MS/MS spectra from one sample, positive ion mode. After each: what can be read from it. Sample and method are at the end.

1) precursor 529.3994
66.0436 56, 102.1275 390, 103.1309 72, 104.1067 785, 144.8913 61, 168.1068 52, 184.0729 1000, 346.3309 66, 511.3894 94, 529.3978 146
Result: Formula candidates: C32H53N2O4+, score 0.90. Under C32H53N2O4+: peaks explained: 511.3894 C32H51N2O3+, 346.3309 C20H44NO3+, 104.1067 C5H14NO+, 102.1275 C6H16N+. RT = 44.3 min

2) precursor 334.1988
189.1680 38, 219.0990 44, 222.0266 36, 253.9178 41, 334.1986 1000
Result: Tentative composition C17H29NNaO4+. This ion alone may not settle the call. RT = 44.6 min

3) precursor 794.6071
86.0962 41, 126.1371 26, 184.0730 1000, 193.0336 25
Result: Likely formula C46H84NO7P ([M+H]+, ion C46H85NO7P+). Class: Glycerophospholipids. RT = 44.7 min.
Peak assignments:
- 86.0962 C5H12N+
- 184.0730 C5H15NO4P+

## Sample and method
Species: Homo sapiens
Acquired on: Orbitrap Eclipse
This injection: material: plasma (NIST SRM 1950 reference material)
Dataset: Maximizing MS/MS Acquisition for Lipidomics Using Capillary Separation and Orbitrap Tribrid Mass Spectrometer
Keywords: lipidomics, nanoLC, tribrid instrument
